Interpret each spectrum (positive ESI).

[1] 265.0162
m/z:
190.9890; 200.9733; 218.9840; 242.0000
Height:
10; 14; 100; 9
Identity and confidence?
Reads as metal adduct ion. (p = 0.66). Eluted at 36 s.

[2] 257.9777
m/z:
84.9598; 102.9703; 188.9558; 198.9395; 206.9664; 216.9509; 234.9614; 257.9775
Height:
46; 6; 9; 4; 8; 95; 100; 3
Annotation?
Reads as inorganic or metal-containing ion. (p = 0.80). Eluted at 36 s.

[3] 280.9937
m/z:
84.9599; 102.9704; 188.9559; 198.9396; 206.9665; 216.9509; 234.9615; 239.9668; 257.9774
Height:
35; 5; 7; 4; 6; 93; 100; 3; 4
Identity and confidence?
Reads as inorganic or metal-containing ion. (p = 0.80). Eluted at 36 s.

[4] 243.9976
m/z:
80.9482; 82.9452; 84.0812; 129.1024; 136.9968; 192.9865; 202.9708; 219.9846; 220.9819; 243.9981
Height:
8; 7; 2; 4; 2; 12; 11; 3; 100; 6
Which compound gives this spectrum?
Reads as inorganic or metal-containing ion. (p = 0.80). Eluted at 37 s.

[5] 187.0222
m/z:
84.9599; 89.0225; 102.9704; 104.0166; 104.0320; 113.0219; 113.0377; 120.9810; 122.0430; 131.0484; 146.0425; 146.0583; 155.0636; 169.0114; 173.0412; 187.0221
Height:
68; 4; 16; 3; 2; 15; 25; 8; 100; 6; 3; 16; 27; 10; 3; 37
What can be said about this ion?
Neutral losses: H2O to 169.0114, C2H2O3 to 113.0219. Eluted at 46 s.

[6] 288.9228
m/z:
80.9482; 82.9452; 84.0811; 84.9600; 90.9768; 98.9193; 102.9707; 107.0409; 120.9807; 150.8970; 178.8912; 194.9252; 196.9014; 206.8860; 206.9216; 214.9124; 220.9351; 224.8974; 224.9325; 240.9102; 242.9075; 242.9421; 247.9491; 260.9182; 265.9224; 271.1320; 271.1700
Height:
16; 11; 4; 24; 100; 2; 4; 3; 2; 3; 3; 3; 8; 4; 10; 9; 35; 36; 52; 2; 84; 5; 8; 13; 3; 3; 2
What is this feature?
Reads as inorganic or metal-containing ion. (p = 0.80). Eluted at 38 s.

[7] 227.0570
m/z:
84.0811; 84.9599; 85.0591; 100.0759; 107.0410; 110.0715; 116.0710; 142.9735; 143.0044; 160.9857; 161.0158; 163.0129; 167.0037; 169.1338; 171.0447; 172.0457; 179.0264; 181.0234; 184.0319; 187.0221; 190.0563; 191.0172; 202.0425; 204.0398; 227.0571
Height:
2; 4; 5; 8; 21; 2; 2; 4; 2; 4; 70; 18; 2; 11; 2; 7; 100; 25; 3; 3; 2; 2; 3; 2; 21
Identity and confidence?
Low-mass fragments fit 100.0759 C5H10NO+. Eluted at 44 s.

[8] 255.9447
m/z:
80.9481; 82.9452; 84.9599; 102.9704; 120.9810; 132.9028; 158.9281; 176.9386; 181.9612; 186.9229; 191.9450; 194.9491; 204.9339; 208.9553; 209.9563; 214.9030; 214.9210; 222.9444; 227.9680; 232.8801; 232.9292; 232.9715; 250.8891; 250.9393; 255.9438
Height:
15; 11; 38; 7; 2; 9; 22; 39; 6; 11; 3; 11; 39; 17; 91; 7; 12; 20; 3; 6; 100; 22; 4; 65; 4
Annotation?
Reads as inorganic or metal-containing ion. (p = 0.80). Eluted at 37 s.

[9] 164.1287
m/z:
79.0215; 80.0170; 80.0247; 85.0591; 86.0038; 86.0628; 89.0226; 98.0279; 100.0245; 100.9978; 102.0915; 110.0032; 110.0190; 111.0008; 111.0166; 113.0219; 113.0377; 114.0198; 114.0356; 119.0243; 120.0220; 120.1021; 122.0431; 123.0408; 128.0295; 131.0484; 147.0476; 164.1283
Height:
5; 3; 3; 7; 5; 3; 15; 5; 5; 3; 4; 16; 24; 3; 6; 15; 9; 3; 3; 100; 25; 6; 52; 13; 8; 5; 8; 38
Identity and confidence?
Best ion formula, uncertain: C7H18NO3+. This scan alone may not settle the call. Much of the strong signal is not assigned to this ion. Eluted at 40 s.

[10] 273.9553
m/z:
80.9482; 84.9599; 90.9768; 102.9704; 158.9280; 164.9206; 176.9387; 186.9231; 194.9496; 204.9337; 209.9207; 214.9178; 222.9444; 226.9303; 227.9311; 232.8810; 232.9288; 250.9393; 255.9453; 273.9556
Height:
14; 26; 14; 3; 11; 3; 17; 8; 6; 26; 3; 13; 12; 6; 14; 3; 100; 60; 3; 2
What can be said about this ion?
Reads as inorganic or metal-containing ion. (p = 0.80). Eluted at 37 s.

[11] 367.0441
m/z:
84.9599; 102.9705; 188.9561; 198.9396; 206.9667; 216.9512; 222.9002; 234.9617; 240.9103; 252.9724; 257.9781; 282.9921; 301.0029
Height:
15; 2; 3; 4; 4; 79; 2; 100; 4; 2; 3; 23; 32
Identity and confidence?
Reads as inorganic or metal-containing ion. (p = 0.80). Eluted at 46 s.

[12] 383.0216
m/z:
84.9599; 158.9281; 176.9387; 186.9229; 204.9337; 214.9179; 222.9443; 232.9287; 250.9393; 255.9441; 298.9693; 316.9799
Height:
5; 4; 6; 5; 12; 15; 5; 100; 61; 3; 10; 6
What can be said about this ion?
Reads as inorganic or metal-containing ion. (p = 0.80). Eluted at 48 s.

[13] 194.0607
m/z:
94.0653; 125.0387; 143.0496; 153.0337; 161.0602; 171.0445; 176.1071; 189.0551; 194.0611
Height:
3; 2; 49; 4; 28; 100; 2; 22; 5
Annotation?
Probably not a sample metabolite as such: calcium adduct ion, CaC7H12N3O+. (p = 0.75). Eluted at 40 s.

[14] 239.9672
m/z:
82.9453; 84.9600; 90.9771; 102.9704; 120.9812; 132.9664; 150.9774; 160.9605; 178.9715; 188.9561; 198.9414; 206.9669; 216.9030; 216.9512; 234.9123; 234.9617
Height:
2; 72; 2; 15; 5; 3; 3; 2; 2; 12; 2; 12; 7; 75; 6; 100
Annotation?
Reads as inorganic or metal-containing ion. (p = 0.80). Eluted at 37 s.

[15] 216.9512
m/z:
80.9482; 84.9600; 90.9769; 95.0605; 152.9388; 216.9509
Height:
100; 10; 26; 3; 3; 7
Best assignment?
Reads as inorganic or metal-containing ion. (p = 0.80). Eluted at 36 s.

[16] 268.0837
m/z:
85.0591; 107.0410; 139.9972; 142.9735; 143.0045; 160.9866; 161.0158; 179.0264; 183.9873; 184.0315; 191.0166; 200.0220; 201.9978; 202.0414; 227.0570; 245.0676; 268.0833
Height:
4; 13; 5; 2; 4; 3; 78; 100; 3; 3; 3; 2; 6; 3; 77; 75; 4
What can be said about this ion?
Probably not a sample metabolite as such: calcium adduct ion, CaC9H19NO4Na+. (p = 0.68). Eluted at 44 s.

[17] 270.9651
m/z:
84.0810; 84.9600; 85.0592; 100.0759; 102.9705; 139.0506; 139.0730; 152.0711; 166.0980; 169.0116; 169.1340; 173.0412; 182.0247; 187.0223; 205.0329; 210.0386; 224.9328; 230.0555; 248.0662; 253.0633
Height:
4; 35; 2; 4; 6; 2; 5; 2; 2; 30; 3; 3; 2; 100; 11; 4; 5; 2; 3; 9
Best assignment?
Reads as inorganic or metal-containing ion. This scan alone may not settle the call. (p = 0.78). Eluted at 39 s.

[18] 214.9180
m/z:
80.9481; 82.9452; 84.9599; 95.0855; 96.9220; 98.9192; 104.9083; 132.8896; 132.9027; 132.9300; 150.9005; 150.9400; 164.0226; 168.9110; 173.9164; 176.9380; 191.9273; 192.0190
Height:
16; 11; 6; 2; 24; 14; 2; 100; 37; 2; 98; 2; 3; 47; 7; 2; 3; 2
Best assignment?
Reads as inorganic or metal-containing ion. (p = 0.80). Eluted at 38 s.

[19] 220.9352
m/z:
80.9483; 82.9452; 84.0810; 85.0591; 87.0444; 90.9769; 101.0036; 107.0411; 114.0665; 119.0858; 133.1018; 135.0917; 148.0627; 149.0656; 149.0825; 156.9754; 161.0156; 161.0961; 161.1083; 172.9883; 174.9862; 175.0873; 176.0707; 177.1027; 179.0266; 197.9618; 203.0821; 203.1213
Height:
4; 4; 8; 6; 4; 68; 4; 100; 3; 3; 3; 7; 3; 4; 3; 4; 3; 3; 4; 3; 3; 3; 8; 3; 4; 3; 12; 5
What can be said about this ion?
Unassigned. Eluted at 39 s.

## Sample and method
Source given for the study: environmental samples
Acquired on: Q Exactive
Preparation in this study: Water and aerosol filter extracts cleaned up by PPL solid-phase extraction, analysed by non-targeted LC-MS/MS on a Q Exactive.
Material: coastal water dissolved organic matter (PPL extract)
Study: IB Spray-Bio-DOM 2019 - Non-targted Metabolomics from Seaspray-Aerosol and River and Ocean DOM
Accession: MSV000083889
